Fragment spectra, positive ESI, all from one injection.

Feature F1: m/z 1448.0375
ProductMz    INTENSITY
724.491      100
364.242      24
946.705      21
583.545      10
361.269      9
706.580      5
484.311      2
Ion formula C82H149N2O14P2+; adduct and structure open. Another ion of the same compound would help confirm this. Some main peaks are unassigned, so the spectrum may be mixed. tR 55.4 min.

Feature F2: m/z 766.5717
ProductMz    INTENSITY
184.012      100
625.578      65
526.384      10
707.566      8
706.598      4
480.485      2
Ion formula probably C44H81NO7P+. A better scan would help confirm this. tR 54.9 min.

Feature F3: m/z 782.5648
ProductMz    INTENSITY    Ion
183.978      100
722.546      59           C42H77NO6P+ (loss of C2H4O2)
723.553      36           C42H78NO6P+•
598.532      10
721.664      7
599.552      6            C37H76O3P+
Ion formula probably C44H81NO8P+. A better scan would help confirm this. tR 54.2 min.

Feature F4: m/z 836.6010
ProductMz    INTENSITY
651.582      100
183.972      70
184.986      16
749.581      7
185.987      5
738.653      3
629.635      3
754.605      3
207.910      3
A weak lead: PC 40:6, C48H84NO8P, [M+H]+. What was isolated is the M+2 isotope of that ion. tR 53.8 min.

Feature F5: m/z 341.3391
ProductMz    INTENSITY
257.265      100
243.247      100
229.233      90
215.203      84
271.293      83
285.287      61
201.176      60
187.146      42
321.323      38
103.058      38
Ion formula C22H45O2+; adduct and structure open. A better scan would help confirm this. Some main peaks are unassigned, so the spectrum may be mixed. tR 54.5 min.

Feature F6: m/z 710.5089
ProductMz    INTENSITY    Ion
146.982      100
252.268      77           C17H34N+
361.273      67           C23H37O3+
350.245      45           C17H37NO4P+
119.085      39           C9H11+
129.054      32           C6H9O3+
95.085       32           C7H11+
133.101      30           C10H13+
93.069       30           C7H9+
91.054       29           C7H7+
Ion formula C40H73NO7P+; adduct and structure open. Class: Glycerophospholipids. tR 53.9 min.

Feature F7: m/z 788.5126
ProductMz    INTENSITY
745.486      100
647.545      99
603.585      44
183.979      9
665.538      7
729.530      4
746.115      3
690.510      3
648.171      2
Ion formula probably C43H76NNaO8P+. A better scan would help confirm this. tR 54.1 min.

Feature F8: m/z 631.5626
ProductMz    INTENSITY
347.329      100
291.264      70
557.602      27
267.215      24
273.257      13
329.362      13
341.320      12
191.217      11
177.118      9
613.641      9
Ion formula probably C41H75O4+. tR 53.5 min.

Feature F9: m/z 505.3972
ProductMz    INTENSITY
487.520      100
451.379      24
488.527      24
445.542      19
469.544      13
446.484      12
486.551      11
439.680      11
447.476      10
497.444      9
Ion formula probably C30H53N2O4+. A better scan would help confirm this. tR 53.6 min.

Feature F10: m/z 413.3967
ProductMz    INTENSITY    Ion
301.140      100
109.065      95           C7H9O+
97.064       72           C6H9O+
341.340      33           C22H45O2+ (loss of C4H8O)
395.362      29
109.102      19           C8H13+
279.268      14
123.081      13           C8H11O+
293.859      12
260.031      12
Ion formula probably C26H53O3+. Another ion of the same compound would help confirm this. tR 54.5 min.

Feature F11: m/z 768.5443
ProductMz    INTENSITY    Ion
146.982      100          C2H5NaO4P+
585.485      74
184.073      57
563.503      48           C36H67O4+
709.477      26           C38H71NaO8P+ (loss of C3H9N)
586.488      17
564.507      11
627.526      10
768.553      9            C41H80NNaO8P+ (precursor)
710.480      6
Ion formula probably C41H80NNaO8P+. tR 53.8 min.

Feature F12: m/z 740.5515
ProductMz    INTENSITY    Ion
146.982      100          C2H5NaO4P+
681.481      89           C37H71NaO7P+ (loss of C3H9N)
535.507      68
557.489      34           C35H66NaO3+
184.073      10
740.555      6            C40H80NNaO7P+ (precursor)
237.221      3
97.101       2
219.210      2
A weak lead: PC O-32:1, C40H80NO7P, [M+Na]+. tR 55.0 min.

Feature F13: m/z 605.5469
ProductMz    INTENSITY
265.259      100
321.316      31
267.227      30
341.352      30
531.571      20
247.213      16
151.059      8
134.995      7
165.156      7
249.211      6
Ion formula probably C39H73O4+. tR 53.7 min.

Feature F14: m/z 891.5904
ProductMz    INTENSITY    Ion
631.585      100          C38H79O6+
806.593      29
873.586      24           C47H86O12P+ (loss of H2O)
607.386      14
809.660      13
833.571      11
583.347      10           C31H51O10+
831.738      9
709.621      8
708.508      7
Ion formula probably C47H88O13P+. Another ion of the same compound would help confirm this. tR 53.7 min.

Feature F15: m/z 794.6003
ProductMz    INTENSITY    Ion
184.008      100
735.553      67           C43H78NO6P+•
184.996      17
611.603      13
653.624      5            C45H81O2+
652.653      3
185.996      3
Likely the lipid PC O-38:5 (C46H84NO7P, [M+H]+). A better scan would help confirm this. tR 54.6 min.

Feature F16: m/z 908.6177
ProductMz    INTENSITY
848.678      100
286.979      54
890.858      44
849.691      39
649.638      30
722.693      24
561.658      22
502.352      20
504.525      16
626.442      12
Ion formula probably C47H91NO13P+. tR 53.5 min.

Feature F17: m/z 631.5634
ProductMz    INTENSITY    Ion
341.304      100          C21H41O3+
631.565      93           C41H75O4+ (precursor)
95.085       48           C7H11+
109.101      35           C8H13+
123.117      20           C9H15+
97.101       19           C7H13+
121.101      13           C9H13+
111.116      12           C8H15+
161.132      11           C12H17+
267.268      11           C18H35O+
C41H75O4+; most likely C41H76O5 as [M+H-H2O]+. No structure assigned. Class: Glycerolipids. tR 54.5 min.

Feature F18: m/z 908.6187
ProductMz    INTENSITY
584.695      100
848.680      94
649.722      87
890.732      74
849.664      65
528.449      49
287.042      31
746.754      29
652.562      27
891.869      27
Ion formula probably C47H91NO13P+. A better scan would help confirm this. Some main peaks are unassigned, so the spectrum may be mixed. tR 54.6 min.

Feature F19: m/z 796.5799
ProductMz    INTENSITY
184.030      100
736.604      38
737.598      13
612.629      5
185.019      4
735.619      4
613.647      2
Ion formula probably C45H83NO8P+. tR 54.7 min.

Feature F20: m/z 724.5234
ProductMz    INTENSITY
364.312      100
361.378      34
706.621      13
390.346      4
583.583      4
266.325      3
Ion formula probably C41H75NO7P+. Class: Glycerophospholipids. A better scan would help confirm this. tR 55.0 min.

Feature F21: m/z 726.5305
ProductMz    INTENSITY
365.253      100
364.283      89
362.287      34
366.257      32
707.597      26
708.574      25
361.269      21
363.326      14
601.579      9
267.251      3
Ion formula probably C41H75NO7P+. What was isolated is the M+2 isotope of that ion. tR 55.3 min.

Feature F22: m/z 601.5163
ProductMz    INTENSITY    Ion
601.518      100          C39H69O4+ (precursor)
95.085       42           C7H11+
109.101      30           C8H13+
121.101      25           C9H13+
135.117      23           C10H15+
265.252      21           C18H33O+
123.117      19           C9H15+
263.237      17           C18H31O+
97.101       14           C7H13+
149.132      14           C11H17+
C39H69O4+; most likely C39H70O5 as [M+H-H2O]+. No structure assigned. tR 54.3 min.

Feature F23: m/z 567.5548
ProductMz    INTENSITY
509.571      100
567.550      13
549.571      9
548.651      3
Likely inorganic or metal-containing ion. tR 54.3 min.

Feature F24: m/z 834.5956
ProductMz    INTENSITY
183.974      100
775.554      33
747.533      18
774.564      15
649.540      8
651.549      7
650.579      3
Ion formula probably C48H85NO8P+. A better scan would help confirm this. Some main peaks are unassigned, so the spectrum may be mixed. tR 54.8 min.

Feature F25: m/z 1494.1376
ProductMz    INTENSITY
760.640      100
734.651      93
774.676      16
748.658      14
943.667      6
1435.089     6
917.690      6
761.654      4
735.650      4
Ion formula probably C80H164N2NaO16P2+. Another ion of the same compound would help confirm this. Some main peaks are unassigned, so the spectrum may be mixed. tR 55.1 min.

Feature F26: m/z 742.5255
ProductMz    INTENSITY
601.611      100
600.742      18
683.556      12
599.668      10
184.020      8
Ion formula C41H75NO8P+; adduct and structure open. What was isolated is the M+2 isotope of that ion. tR 53.6 min.

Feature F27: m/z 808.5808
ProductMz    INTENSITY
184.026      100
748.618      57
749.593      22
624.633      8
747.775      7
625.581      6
Ion formula probably C46H83NO8P+. Some main peaks are unassigned, so the spectrum may be mixed. tR 54.0 min.

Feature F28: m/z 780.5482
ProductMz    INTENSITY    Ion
597.485      100
721.477      65           C39H71NaO8P+ (loss of C3H9N)
146.982      56           C2H5NaO4P+
780.550      41           C42H80NNaO8P+ (precursor)
575.503      30           C37H67O4+
184.073      11
465.237      3
C42H80NNaO8P+; most likely C42H80NO8P as [M+Na]+. No structure assigned. tR 53.4 min.

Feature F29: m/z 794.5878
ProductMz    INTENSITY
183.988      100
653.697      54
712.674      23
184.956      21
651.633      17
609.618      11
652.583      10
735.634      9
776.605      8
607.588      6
Ion formula probably C42H85NO10P+. A better scan would help confirm this. tR 53.5 min.

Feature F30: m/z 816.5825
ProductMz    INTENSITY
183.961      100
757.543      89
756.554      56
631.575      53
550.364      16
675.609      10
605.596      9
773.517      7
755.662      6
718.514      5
Ion formula probably C46H84NNaO7P+. Another ion of the same compound would help confirm this. tR 54.5 min.

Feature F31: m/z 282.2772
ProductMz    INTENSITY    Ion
282.279      100          C18H36NO+ (precursor)
247.242      36           C18H31+ (loss of H2O + NH3)
265.252      32           C18H33O+ (loss of NH3)
97.101       12           C7H13+
114.091      11           C6H12NO+
135.117      10           C10H15+
149.132      10           C11H17+
111.117      9            C8H15+
128.107      8            C7H14NO+
95.085       8            C7H11+
A weak lead: FA 18:1 amide, C18H35NO, [M+H]+. tR 54.9 min.

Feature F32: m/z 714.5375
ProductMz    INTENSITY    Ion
655.467      100          C35H69NaO7P+ (loss of C3H9N)
509.492      40           C33H65O3+
714.540      24           C38H78NNaO7P+ (precursor)
146.982      20           C2H5NaO4P+
531.474      11           C33H64NaO3+
184.073      4
Likely the lipid PC O-30:0 (C38H78NO7P, [M+Na]+). tR 54.1 min.

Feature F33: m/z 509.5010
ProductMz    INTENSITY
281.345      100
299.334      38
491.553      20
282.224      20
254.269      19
Ion formula C32H65N2O2+; adduct and structure open. A better scan would help confirm this. Some main peaks are unassigned, so the spectrum may be mixed. tR 54.2 min.

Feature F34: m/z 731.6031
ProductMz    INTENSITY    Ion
184.036      100          C4H11NO5P+
266.295      16
713.677      12
267.285      5
606.651      3
607.619      2
Ion formula probably C41H84N2O6P+. A better scan would help confirm this. tR 54.7 min.

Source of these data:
Sample origin: Homo sapiens
Mass spectrometer: LTQ Orbitrap Velos
Preparation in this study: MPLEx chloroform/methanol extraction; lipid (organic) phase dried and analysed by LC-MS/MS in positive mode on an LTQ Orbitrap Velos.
Study design: Human Calu-3 2B4 lung cells were mock-treated or infected with MERS-CoV variants (icMERS, RFP-reporter, and deletion mutants delta16, delta35, delta4b) and sampled over a time course. Lipid extracts were analysed to study the host lipidome response to infection.
Treatment: MERS-CoV expressing RFP infection
Time: 7 hours
Material: Calu-3 2B4 cells
Method: lipidomics, positive mode
Project: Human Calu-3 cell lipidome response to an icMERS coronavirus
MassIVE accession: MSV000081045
